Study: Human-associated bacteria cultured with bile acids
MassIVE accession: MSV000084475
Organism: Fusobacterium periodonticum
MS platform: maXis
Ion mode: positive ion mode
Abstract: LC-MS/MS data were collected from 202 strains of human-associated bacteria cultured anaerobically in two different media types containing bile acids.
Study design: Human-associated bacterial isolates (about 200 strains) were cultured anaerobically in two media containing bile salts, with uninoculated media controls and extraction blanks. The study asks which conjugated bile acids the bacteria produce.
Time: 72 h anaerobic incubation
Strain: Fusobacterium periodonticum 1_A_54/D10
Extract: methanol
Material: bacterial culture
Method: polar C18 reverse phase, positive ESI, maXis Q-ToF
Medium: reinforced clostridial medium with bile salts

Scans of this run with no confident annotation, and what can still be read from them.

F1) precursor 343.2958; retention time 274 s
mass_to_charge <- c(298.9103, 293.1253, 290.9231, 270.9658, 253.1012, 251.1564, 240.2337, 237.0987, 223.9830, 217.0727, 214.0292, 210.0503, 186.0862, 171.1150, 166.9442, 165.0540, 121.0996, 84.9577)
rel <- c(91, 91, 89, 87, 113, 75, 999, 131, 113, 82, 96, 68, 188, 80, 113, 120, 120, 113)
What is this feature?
Best ion formula, uncertain: C19H39N2O3+.

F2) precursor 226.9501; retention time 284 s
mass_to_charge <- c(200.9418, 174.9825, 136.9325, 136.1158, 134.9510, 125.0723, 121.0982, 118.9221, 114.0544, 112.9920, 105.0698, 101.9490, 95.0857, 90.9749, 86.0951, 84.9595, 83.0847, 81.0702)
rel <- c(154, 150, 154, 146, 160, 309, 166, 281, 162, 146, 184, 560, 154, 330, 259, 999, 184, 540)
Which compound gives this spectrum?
No confident formula. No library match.

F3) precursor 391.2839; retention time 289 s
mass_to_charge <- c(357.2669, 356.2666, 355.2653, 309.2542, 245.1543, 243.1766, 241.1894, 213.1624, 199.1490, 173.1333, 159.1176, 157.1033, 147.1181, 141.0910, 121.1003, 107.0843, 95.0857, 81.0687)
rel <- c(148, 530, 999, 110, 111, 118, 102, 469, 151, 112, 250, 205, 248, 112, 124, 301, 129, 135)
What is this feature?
The ion is C24H39O4+.

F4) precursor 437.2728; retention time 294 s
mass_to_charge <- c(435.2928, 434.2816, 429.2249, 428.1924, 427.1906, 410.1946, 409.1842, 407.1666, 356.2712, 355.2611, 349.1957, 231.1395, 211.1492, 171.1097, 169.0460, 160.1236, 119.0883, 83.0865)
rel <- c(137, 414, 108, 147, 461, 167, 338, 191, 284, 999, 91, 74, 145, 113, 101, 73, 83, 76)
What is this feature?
Best ion formula, uncertain: C25H41O4S+. This scan alone may not settle the call. Much of the strong signal is not assigned to this ion.

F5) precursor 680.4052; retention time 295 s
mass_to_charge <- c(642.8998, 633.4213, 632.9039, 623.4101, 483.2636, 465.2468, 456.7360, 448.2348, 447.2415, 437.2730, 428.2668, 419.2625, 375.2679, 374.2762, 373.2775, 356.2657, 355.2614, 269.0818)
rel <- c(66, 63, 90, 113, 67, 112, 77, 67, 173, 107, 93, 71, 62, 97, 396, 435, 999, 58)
ann <- c(NA, NA, NA, NA, NA, "C25H37O8+", NA, "C24H34NO7+", NA, "C21H41O9+", "C22H38NO7+", "C21H39O8+", NA, NA, "C27H35N+•", NA, "C24H35O2+", "C16H13O4+")
Which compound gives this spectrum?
Best ion formula, uncertain: C36H58NO11+. This scan alone may not settle the call.

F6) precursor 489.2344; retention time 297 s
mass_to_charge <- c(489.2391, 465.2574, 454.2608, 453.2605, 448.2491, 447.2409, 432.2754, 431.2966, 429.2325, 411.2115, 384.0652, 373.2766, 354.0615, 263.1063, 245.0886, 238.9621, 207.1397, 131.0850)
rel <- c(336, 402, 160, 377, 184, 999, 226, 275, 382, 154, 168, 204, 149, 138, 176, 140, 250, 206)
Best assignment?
Small ions: 131.0850 C10H11+. No confident formula. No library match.

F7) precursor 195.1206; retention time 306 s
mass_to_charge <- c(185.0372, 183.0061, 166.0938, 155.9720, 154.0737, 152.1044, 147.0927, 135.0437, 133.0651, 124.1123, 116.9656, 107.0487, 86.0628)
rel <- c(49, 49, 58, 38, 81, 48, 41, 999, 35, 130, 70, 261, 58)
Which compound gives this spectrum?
The ion is C11H16NO2+. What was isolated is the M+1 isotope of that ion.

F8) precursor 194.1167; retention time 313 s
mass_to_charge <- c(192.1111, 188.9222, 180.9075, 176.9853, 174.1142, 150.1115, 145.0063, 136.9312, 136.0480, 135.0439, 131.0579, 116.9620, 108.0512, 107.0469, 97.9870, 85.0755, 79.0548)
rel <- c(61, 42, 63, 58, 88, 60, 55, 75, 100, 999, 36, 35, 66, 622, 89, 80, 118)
ann <- c(NA, NA, NA, NA, NA, NA, NA, NA, NA, "C8H7O2+ loss of C3H9N", NA, NA, NA, NA, NA, NA, "C6H7+ loss of C5H9NO2")
Annotation?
The ion is C11H16NO2+. This scan alone may not settle the call.

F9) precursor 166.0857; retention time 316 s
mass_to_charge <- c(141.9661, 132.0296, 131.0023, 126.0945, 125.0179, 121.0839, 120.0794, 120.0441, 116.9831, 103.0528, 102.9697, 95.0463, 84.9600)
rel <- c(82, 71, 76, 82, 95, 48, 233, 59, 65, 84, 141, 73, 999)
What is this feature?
Best ion formula, uncertain: C9H12NO2+. This scan alone may not settle the call. Much of the strong signal is not assigned to this ion.

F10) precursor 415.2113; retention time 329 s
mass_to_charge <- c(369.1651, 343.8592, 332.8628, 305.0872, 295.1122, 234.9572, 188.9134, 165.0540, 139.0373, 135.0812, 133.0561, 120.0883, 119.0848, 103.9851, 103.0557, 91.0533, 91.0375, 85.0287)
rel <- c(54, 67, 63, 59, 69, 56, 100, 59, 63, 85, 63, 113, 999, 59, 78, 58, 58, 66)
ann <- c(NA, NA, NA, NA, NA, NA, NA, "C9H9O3+", NA, "C9H11O+", NA, NA, "C9H11+", NA, NA, "C7H7+", NA, "C4H5O2+")
Which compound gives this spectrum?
Likely formula C24H30O6 ([M+H]+, ion C24H31O6+).
Ranked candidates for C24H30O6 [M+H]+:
- 10% Austinoneol, C=C1C2(C)CC3=C(C)C4(C=CC(=O)OC4(C)C)CCC3(C)C1(C(=O)OC)C(=O)C2O
- 90% none of these

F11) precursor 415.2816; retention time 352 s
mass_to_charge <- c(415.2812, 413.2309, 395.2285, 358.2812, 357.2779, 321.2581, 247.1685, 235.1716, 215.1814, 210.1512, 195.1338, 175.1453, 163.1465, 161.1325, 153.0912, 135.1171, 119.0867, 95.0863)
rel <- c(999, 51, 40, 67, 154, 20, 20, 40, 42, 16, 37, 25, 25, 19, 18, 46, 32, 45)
ann <- c("C24H40NaO4+ precursor", NA, NA, NA, NA, "C24H33+ loss of H7NaO4", "C16H23O2+ loss of C8H17NaO2", NA, NA, NA, NA, NA, NA, "C12H17+", "C9H13O2+", "C10H15+", NA, "C7H11+")
Identity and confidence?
[M+Na]+ of C24H40O4; a weak lead is Deoxycholic acid, CC(CCC(=O)O)C1CCC2C3CCC4CC(O)CCC4(C)C3CC(O)C12C or something close to it. Likely class: Steroids and steroid derivatives.
Ranked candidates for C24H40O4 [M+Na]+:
- 7% Deoxycholic acid, CC(CCC(=O)O)C1CCC2C3CCC4CC(O)CCC4(C)C3CC(O)C12C
- 3% ChenoDeoxyCholic acid, CC(CCC(=O)O)C1CCC2C3C(O)CC4CC(O)CCC4(C)C3CCC12C
- 3% Hyodeoxycholic acid, CC(CCC(=O)O)C1CCC2C3CC(O)C4CC(O)CCC4(C)C3CCC12C
- 87% none of these

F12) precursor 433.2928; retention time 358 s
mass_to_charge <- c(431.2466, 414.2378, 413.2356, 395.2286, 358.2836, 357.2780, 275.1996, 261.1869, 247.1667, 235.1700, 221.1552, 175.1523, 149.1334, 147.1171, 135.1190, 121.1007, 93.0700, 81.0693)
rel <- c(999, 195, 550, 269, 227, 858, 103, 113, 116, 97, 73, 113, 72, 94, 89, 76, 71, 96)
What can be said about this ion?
The ion is C24H42NaO5+. Another ion of the same compound would help confirm this. Much of the strong signal is not assigned to this ion.

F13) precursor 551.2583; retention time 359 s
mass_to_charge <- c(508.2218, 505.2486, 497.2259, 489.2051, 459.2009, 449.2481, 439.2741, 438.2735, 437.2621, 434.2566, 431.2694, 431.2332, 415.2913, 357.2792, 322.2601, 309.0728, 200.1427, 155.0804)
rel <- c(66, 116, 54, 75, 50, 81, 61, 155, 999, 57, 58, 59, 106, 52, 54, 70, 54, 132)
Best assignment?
Best ion formula, uncertain: C30H40NaO8+. This scan alone may not settle the call.

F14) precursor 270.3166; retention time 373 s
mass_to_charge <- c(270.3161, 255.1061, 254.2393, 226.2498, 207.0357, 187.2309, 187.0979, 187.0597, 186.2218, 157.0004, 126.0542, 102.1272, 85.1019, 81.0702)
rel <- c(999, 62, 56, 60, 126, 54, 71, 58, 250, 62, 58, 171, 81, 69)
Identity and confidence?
Best ion formula, uncertain: C18H40N+.

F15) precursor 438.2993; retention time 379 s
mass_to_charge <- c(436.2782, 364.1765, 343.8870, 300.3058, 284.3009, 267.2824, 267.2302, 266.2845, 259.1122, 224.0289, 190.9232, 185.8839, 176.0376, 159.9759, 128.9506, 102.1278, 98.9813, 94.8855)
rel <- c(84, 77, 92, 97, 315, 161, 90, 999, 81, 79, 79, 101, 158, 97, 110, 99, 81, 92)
ann <- c(NA, NA, NA, NA, NA, NA, NA, "C18H36N+ loss of C3H9O6P", NA, NA, NA, NA, NA, NA, NA, "C6H16N+", NA, NA)
Annotation?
Best ion formula, uncertain: C21H45NO6P+.

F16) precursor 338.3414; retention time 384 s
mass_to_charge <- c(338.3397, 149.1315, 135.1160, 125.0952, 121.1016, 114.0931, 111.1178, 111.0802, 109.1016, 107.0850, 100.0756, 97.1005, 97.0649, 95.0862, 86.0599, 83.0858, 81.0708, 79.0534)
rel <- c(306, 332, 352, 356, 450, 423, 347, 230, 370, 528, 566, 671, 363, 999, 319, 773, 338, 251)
ann <- c("C22H44NO+ precursor", "C11H17+ loss of C11H27NO", "C10H15+", "C8H13O+", "C9H13+", NA, "C8H15+", "C7H11O+", "C8H13+", "C8H11+", "C5H10NO+", "C7H13+", "C6H9O+", "C7H11+", "C4H8NO+", "C6H11+", "C6H9+", "C6H7+")
Annotation?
Likely formula C22H43NO ([M+H]+, ion C22H44NO+). Likely class: Fatty Acyls.

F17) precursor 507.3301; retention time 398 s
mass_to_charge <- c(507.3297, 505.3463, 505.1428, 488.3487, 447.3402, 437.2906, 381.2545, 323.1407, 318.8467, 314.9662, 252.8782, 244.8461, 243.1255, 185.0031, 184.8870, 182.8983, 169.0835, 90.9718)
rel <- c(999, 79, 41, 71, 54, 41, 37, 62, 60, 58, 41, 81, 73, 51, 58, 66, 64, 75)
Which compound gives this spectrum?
Best ion formula, uncertain: C29H47O7+. This scan alone may not settle the call.

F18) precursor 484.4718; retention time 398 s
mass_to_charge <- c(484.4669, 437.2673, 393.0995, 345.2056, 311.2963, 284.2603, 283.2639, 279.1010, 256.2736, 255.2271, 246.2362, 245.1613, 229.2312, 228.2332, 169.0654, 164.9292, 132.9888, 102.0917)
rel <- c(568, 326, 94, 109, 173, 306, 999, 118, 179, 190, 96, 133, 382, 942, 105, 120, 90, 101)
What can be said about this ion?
Small ions: 102.0917 C5H12NO+. No confident formula. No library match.

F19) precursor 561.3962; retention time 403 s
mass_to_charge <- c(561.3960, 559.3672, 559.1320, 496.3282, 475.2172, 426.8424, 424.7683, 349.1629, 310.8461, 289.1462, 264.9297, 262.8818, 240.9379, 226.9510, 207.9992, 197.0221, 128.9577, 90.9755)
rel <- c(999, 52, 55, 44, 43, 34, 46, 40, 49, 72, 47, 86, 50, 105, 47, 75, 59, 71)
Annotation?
Best ion formula, uncertain: C28H58NaO9+. This scan alone may not settle the call.

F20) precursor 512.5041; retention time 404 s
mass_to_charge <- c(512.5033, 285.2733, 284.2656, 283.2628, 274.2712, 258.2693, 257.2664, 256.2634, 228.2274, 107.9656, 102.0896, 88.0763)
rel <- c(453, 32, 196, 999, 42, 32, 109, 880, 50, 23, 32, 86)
ann <- c("C32H66NO3+ precursor", NA, NA, "C18H35O2+", NA, NA, NA, "C16H34NO+", NA, NA, NA, "C4H10NO+")
What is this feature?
The ion is C32H66NO3+. This scan alone may not settle the call.

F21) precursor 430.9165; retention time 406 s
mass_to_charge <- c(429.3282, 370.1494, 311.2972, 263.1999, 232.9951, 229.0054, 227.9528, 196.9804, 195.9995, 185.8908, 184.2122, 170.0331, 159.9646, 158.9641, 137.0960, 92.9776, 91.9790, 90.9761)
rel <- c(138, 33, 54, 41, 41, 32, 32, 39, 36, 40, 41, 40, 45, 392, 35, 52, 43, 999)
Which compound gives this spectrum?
Reads as inorganic or metal-containing ion.

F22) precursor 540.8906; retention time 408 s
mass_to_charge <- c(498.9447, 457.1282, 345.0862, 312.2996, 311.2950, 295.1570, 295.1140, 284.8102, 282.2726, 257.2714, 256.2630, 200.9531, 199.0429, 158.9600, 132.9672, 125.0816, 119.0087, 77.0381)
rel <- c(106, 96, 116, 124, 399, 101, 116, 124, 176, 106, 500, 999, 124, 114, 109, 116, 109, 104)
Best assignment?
Reads as inorganic or metal-containing ion. This scan alone may not settle the call.

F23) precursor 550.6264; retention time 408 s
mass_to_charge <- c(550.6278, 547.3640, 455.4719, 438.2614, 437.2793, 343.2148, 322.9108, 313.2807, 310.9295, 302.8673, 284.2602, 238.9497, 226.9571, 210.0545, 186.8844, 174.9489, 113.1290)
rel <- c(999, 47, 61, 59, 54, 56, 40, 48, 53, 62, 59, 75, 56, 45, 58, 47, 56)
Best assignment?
Best ion formula, uncertain: C38H80N+. This scan alone may not settle the call.

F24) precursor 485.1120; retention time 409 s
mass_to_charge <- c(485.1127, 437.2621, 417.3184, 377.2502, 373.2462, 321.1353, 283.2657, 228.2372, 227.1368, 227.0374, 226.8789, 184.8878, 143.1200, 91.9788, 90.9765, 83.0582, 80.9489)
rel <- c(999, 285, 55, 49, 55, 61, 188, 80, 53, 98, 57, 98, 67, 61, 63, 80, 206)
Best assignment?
The ion is C23H21F3N2NaO3S+. Another ion of the same compound would help confirm this.

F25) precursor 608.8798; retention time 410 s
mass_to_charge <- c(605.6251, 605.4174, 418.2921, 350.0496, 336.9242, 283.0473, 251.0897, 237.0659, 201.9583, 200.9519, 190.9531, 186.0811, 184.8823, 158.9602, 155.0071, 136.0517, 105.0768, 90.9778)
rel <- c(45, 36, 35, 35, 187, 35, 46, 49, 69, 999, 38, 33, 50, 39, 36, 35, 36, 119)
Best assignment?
Reads as inorganic or metal-containing ion. This scan alone may not settle the call.
